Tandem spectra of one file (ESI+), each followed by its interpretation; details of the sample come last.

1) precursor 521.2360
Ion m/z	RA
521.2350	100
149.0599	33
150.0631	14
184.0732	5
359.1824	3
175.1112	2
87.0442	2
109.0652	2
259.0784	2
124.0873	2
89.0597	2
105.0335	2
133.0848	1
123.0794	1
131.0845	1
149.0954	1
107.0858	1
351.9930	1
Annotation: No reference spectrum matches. No confident formula. Fragments with one fitting formula: 109.0652 C7H9O+, 87.0442 C4H7O2+. It comes off at 470 s.

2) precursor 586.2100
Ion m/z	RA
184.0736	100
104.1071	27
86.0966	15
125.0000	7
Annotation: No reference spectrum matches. Ranked ion formulas (unconfirmed): C24H37NNaO14+, score 0.13. Fragments with one fitting formula: 104.1071 C5H14NO+, 86.0966 C5H12N+. It comes off at 471 s.

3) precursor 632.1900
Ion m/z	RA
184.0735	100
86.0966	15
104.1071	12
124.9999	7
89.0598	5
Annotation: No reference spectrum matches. Ranked ion formulas (unconfirmed): C35H31NNaO9+, score 0.25. Fragments with one fitting formula: 104.1071 C5H14NO+, 89.0598 C4H9O2+, 86.0966 C5H12N+. It comes off at 472 s.

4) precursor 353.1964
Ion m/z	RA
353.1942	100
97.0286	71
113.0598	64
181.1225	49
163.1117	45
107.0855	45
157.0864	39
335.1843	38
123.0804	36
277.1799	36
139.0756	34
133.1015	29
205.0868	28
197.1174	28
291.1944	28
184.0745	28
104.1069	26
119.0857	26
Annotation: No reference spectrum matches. No confident formula. Fragments with one fitting formula: 163.1117 C11H15O+, 157.0864 C8H13O3+, 139.0756 C8H11O2+, 133.1015 C10H13+, 123.0804 C8H11O+, 119.0857 C9H11+, 113.0598 C6H9O2+, 107.0855 C8H11+, 104.1069 C5H14NO+, 97.0286 C5H5O2+. It comes off at 473 s.

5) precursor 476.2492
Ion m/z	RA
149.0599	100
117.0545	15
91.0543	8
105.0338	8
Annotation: Ion formula probably C22H38NO10+. Estimated probability 0.61. It comes off at 476 s.
Peak assignments: 91.0543 C7H7+ | 105.0338 C7H5O+ | 117.0545 C5H9O3+ | 149.0599 C9H9O2+

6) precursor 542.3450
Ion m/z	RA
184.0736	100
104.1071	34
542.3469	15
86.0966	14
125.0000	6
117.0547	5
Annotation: A weak lead: LPC 17:0;O2, C25H52NO9P, [M+H]+. Estimated probability 0.69. It comes off at 477 s.
Peak assignments: 86.0966 C5H12N+ | 104.1071 C5H14NO+ | 117.0547 C5H9O3+ | 125.0000 C2H6O4P+ | 184.0736 C5H15NO4P+ | 542.3469 C25H53NO9P+ precursor

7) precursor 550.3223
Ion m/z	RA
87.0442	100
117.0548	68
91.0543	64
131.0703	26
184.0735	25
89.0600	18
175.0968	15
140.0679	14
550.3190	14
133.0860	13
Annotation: Tentatively COC(=O)COCCOCCOCCOCCOCCOCCOCCOCCOCc1ccccc1 or a related isomer (C26H44O11, [M+NH4]+). Estimated probability 0.51. It comes off at 478 s.
Peak assignments: 87.0442 C4H7O2+ | 89.0600 C4H9O2+ | 91.0543 C7H7+ | 117.0548 C5H9O3+ | 131.0703 C6H11O3+ | 133.0860 C6H13O3+ | 175.0968 C8H15O4+ | 184.0735 C9H12O4+• | 550.3190 C26H48NO11+ precursor
Possible structures for C26H44O11 [M+NH4]+ (probability): 0.15 COC(=O)COCCOCCOCCOCCOCCOCCOCCOCCOCc1ccccc1 | 0.15 O=C(O)CCOCCOCCOCCOCCOCCOCCOCCOCCOCc1ccccc1 | 0.06 O=C(CCOCCOCCOCCOCCOCCOCCOCCOCCO)OCc1ccccc1 | 0.03 COC(=O)CCOCCOCCOCCOCCOCCOCCOCCOCOCc1ccccc1 (in silico) | 0.61 none of these

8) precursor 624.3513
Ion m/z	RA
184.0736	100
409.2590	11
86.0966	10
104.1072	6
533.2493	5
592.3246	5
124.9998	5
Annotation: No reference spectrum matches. Ranked ion formulas (unconfirmed): C29H55NO11P+, score 0.64; C34H51NNaO8+, score 0.29. Assuming C29H55NO11P+: fragment formulas: 592.3246 C28H51NO10P+, 409.2590 C23H37O6+, 184.0736 C5H15NO4P+, 124.9998 C2H6O4P+, 104.1072 C5H14NO+, 86.0966 C5H12N+. It comes off at 479 s.

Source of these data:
Organism: Pseudo-nitzschia subpacifica
Acquired on: Q-Exactive
Study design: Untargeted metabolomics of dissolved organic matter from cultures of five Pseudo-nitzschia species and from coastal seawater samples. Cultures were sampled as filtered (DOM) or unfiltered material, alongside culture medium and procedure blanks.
Material: culture dissolved organic matter
Extract: unfiltered
Study: Pseudonitzschia Metabolomes
Keywords: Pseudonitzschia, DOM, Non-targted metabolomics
